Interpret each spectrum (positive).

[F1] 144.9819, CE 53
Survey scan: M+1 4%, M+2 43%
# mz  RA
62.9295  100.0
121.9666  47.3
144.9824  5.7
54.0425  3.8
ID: Reads as inorganic or metal-containing ion. This scan alone may not settle the call. (p = 0.78). RT 16.3 min.

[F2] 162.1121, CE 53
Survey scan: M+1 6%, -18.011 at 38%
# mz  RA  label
85.0843  100.0
84.0811  59.4  C5H10N+ (loss of C2H6O3)
162.1132  55.3  C7H16NO3+ (precursor)
60.0811  33.2  C3H10N+ (loss of C4H6O3)
103.0391  24.2  C4H7O3+ (loss of C3H9N)
131.0904  19.0
58.0655  18.9  C3H8N+ (loss of C4H8O3)
85.0286  15.4  C4H5O2+ (loss of C3H11NO)
57.0532  13.1
102.0916  12.3  C5H12NO+ (loss of C2H4O2)
56.0500  11.5  C3H6N+ (loss of C4H10O3)
138.9489  9.5
101.9131  7.6
57.0338  7.3  C3H5O+ (loss of C4H11NO2)
54.0714  6.8
ID: The ion is C7H16NO3+. (p = 0.95). RT 16.3 min.

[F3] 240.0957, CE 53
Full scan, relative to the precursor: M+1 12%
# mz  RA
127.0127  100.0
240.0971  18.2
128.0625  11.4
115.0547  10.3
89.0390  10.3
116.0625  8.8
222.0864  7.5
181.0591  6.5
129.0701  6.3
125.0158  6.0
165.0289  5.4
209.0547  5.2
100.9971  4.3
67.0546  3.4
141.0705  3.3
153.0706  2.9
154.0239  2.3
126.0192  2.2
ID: The ion is C13H17ClNO+. The selected precursor is its M+2 isotope peak. RT 16.4 min.

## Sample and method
Species: Rattus norvegicus
Mass spectrometer: Thermo Q Exactive Orbitrap
Preparation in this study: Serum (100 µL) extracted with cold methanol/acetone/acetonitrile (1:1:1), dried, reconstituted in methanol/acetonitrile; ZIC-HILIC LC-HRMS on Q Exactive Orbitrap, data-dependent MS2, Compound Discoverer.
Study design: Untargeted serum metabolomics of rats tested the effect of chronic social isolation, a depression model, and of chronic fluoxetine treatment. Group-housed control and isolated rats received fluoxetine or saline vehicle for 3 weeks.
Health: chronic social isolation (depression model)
Time: 3 weeks treatment
Material: serum
Treatment: vehicle (saline)
Study: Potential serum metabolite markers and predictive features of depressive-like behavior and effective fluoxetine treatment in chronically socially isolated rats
